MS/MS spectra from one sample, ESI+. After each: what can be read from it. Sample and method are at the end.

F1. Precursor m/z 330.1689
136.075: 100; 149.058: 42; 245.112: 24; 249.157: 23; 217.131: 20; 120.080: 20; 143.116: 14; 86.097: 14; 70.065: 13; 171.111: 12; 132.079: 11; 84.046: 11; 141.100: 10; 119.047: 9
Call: By mass alone: 86.097 C5H12N+, 84.046 C4H6NO+, 70.065 C4H8N+. Elutes at 224 s.

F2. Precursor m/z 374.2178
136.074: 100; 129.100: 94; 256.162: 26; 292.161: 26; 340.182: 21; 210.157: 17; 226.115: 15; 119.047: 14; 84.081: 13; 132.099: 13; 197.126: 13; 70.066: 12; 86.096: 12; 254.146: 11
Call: By mass alone: 86.096 C5H12N+, 84.081 C5H10N+, 70.066 C4H8N+. Elutes at 223 s.

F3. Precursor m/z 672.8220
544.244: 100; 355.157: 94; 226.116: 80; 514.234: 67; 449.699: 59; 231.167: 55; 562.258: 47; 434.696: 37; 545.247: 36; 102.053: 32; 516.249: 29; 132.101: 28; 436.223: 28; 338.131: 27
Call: No confident match or formula. Elutes at 226 s.

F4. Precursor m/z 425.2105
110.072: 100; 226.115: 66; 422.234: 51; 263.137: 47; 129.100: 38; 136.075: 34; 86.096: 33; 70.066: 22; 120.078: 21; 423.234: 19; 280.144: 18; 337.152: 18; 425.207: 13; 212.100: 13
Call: By mass alone: 86.096 C5H12N+, 70.066 C4H8N+. Possible markers: 86.096 (leucine or isoleucine immonium), 70.066 (proline immonium). Elutes at 224 s.

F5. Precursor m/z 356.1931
110.071: 100 <C5H8N3+>; 129.101: 38 <C6H13N2O+>; 263.139: 31 <C14H19N2O3+ loss of CH7N3O2>; 176.117: 24 <C10H14N3+>; 84.081: 19 <C5H10N+>; 166.060: 18 <C7H8N3O2+>; 120.081: 18 <C8H10N+>; 199.106: 14; 291.143: 12 <C14H19N4O3+ loss of CH7NO2>; 294.179: 12; 70.066: 11 <C4H8N+>; 251.148: 11; 223.155: 11; 86.098: 10 <C5H12N+>
Call: Tentative composition C15H26N5O5+. (p = 0.70). Elutes at 227 s.

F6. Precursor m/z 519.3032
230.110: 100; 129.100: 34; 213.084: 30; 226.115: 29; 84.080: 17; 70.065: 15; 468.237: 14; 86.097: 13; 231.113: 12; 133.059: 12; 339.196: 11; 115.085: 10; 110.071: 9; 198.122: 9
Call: By mass alone: 86.097 C5H12N+, 84.080 C5H10N+, 70.065 C4H8N+. Possible markers: 84.080 (lysine or pipecolate immonium). Elutes at 222 s.

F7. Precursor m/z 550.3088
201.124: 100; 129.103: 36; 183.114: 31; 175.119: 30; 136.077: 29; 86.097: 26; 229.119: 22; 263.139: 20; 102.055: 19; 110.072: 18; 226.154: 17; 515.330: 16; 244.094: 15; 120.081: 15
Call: By mass alone: 120.081 C8H10N+, 102.055 C4H8NO2+, 86.097 C5H12N+. Possible markers: 86.097 (leucine or isoleucine immonium). Elutes at 229 s.

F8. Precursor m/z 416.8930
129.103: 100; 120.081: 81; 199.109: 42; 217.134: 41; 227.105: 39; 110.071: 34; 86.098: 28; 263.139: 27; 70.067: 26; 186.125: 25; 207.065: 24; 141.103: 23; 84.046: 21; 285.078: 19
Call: By mass alone: 120.081 C8H10N+, 86.098 C5H12N+, 84.046 C4H6NO+. Possible markers: 120.081 (phenylalanine immonium), 86.098 (leucine or isoleucine immonium), 84.046 (glutamate or glutamine fragment). Elutes at 229 s.

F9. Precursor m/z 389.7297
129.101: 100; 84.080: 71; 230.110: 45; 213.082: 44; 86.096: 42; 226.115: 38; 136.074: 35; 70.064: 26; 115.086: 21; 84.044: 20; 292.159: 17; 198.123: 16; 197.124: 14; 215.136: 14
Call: By mass alone: 115.086 C5H11N2O+, 86.096 C5H12N+, 84.080 C5H10N+, 70.064 C4H8N+. Possible markers: 86.096 (leucine or isoleucine immonium), 84.080 (lysine or pipecolate immonium), 70.064 (proline immonium). Elutes at 223 s.

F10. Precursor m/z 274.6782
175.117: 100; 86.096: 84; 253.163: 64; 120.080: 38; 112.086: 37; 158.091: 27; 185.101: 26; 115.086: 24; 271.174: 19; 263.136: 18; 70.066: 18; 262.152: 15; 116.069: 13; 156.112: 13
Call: By mass alone: 70.066 C4H8N+. Possible markers: 70.066 (proline immonium). Elutes at 225 s.

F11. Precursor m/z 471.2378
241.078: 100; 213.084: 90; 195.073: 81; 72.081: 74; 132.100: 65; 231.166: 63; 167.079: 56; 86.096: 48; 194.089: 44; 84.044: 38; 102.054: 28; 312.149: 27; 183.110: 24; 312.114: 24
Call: By mass alone: 102.054 C4H8NO2+, 86.096 C5H12N+, 72.081 C4H10N+. Possible markers: 86.096 (leucine or isoleucine immonium). Elutes at 222 s.

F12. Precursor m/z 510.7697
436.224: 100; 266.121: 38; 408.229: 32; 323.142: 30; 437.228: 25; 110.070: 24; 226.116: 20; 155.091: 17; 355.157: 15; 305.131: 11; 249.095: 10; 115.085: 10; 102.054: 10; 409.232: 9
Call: By mass alone: 102.054 C4H8NO2+. Elutes at 224 s.

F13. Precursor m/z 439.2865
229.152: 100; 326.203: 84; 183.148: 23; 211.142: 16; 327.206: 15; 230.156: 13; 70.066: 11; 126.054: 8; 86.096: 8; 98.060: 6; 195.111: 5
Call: Likely formula C22H38N4O5 ([M+H]+, ion C22H39N4O5+). Some main peaks are unassigned, so the spectrum may be mixed. Elutes at 226 s.

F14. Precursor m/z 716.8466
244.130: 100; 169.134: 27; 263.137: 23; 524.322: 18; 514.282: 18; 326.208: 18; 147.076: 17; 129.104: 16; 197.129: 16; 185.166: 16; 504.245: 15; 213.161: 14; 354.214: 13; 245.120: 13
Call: By mass alone: 129.104 C6H13N2O+. Elutes at 229 s.

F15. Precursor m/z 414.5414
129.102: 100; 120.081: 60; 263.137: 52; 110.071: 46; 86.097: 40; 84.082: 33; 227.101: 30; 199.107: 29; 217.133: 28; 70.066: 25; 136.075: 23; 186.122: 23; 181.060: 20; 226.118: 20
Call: By mass alone: 86.097 C5H12N+, 84.082 C5H10N+, 70.066 C4H8N+. Possible markers: 86.097 (leucine or isoleucine immonium), 84.082 (lysine or pipecolate immonium), 70.066 (proline immonium). Elutes at 228 s.

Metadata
Source given for the study: food metagenome
Instrument: maXis
Preparation in this study: C18 reversed-phase UHPLC on a Bruker maXis Impact, positive polarity LC-MS/MS.
Setting: food
Method: maXis Impact C18 RP-UHPLC positive mode
Material: home made stuffed peppers (cumin, salt, pepper, creamcheese, chedar cheese, mozerella cheese, bacon, jalipino peppers)
Dataset: GFOP CMI workshop test data
Keywords: CMI workshop
